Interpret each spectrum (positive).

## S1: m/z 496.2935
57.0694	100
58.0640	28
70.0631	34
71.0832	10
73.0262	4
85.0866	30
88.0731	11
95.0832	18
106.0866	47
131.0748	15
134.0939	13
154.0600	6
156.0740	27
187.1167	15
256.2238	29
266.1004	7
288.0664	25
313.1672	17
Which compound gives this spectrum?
Best ion formula, uncertain: C28H44NNaO3P+. This ion alone may not settle the call. Retention time: 178 s.

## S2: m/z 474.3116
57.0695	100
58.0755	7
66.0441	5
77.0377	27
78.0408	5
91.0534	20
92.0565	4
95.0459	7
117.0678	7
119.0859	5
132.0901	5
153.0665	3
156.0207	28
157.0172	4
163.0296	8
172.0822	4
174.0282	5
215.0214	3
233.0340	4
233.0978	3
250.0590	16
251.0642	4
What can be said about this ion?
Best ion formula, uncertain: C28H45NO3P+. Likely class: Benzene and substituted derivatives. Retention time: 179 s.
Peak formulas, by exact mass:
  57.0695 C4H9+
  77.0377 C6H5+
  91.0534 C7H7+
  119.0859 C9H11+
  233.0340 C12H10O3P+
Possible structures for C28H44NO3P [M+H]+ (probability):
  CC(C)(C)c1ccc(OP(N)(=O)Oc2ccc(C(C)(C)C)cc2C(C)(C)C)c(C(C)(C)C)c1 (in silico), p=15%
  not listed, p=85%

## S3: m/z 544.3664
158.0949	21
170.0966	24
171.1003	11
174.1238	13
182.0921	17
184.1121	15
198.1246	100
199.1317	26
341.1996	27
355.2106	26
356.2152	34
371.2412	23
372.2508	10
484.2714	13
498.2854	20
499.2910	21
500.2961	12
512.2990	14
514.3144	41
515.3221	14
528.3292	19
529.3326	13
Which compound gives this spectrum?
Best ion formula, uncertain: C38H46N3+. A better scan would help confirm this. Some main peaks are unassigned, so the spectrum may be mixed. Retention time: 179 s.

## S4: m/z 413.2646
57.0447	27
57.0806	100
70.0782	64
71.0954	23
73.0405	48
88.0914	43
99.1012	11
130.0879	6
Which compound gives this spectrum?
Best ion formula, uncertain: C24H38NaO4+. A better scan would help confirm this. Some main peaks are unassigned, so the spectrum may be mixed. Retention time: 186 s.

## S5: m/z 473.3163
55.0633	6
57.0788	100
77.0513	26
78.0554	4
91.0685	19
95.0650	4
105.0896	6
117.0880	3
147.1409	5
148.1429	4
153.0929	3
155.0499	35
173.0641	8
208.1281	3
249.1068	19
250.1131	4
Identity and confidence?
Composition C29H46O3P+; not identified further. A better scan would help confirm this. Some main peaks are unassigned, so the spectrum may be mixed. Retention time: 188 s.

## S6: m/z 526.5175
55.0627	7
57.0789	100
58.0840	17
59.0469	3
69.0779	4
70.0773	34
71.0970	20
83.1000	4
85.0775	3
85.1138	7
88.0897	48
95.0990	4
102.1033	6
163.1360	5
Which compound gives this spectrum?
Composition C33H68NO3+; not identified further. A better scan would help confirm this. Some main peaks are unassigned, so the spectrum may be mixed. Retention time: 188 s.

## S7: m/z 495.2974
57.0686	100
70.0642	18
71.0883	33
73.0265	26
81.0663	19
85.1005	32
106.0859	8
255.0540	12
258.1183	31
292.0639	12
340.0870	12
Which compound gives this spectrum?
By mass alone: 106.0859 C4H12NO2+, 85.1005 C6H13+, 73.0265 C3H5O2+, 70.0642 C4H8N+, 57.0686 C4H9+. Often a marker: 70.0642 (proline immonium); isomers are possible. Retention time: 189 s.

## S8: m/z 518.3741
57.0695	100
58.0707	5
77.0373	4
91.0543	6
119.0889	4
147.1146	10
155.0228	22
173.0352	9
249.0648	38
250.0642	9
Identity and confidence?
Likely formula C31H49O3P ([M+NH4]+, ion C31H53NO3P+). Likely class: Benzene and substituted derivatives. Retention time: 190 s.
Peak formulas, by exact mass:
  57.0695 C4H9+
  77.0373 C6H5+
  91.0543 C7H7+
  173.0352 C7H10O3P+
  249.0648 C13H14O3P+

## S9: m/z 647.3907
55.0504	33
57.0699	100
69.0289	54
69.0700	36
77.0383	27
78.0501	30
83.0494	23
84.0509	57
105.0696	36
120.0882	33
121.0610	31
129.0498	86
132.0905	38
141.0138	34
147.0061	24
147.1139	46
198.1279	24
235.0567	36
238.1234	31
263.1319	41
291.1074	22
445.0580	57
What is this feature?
By mass alone: 105.0696 C8H9+, 69.0700 C5H9+, 57.0699 C4H9+. Retention time: 190 s.

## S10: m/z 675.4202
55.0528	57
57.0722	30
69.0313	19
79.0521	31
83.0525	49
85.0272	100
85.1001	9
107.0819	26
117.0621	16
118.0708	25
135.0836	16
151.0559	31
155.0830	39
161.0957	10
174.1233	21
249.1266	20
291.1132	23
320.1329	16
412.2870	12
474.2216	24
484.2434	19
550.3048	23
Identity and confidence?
By mass alone: 85.1001 C6H13+, 55.0528 C4H7+. Retention time: 194 s.

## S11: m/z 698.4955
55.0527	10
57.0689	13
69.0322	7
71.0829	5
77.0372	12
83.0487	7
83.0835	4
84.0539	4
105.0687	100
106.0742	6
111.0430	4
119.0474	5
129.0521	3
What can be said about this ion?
By mass alone: 57.0689 C4H9+, 55.0527 C4H7+. Retention time: 197 s.

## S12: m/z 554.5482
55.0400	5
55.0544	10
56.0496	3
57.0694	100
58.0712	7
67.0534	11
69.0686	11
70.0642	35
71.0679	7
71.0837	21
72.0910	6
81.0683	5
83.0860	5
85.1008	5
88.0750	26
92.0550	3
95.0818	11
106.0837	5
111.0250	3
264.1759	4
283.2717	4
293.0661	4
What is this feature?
Best ion formula, uncertain: C35H72NO3+. Retention time: 198 s.
Peak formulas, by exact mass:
  55.0544 C4H7+
  57.0694 C4H9+
  67.0534 C5H7+
  69.0686 C5H9+
  71.0837 C5H11+
  81.0683 C6H9+
  83.0860 C6H11+
  85.1008 C6H13+

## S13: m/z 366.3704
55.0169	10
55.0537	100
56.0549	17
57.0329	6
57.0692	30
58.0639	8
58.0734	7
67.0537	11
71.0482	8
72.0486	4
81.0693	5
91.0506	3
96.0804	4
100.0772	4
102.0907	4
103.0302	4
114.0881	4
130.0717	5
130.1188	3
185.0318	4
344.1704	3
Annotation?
Formula candidates: C24H48NO+, score 0.63. If right, neutral C24H47NO, [M+H]+. Assuming C24H48NO+: main product ions: 96.0804 C6H10N+, 81.0693 C6H9+, 71.0482 C4H7O+, 67.0537 C5H7+, 58.0639 C3H8N+, 57.0692 C4H9+, 57.0329 C3H5O+, 55.0537 C4H7+, 55.0169 C3H3O+. Retention time: 202 s.

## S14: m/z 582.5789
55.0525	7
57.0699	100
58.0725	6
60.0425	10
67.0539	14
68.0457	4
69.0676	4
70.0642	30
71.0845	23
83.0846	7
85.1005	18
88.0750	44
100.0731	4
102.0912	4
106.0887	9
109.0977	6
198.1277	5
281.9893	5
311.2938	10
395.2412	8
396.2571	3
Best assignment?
Formula candidates: C37H76NO3+, score 0.59. If right, neutral C37H75NO3, [M+H]+. Assuming C37H76NO3+: main product ions: 311.2938 C20H39O2+, 102.0912 C5H12NO+, 88.0750 C4H10NO+, 85.1005 C6H13+, 83.0846 C6H11+, 71.0845 C5H11+, 70.0642 C4H8N+, 67.0539 C5H7+, 57.0699 C4H9+, 55.0525 C4H7+. Retention time: 203 s.

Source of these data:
Sample origin: Antarctic bacteria
MS platform: Agilent QTOF
Medium: YES
Study: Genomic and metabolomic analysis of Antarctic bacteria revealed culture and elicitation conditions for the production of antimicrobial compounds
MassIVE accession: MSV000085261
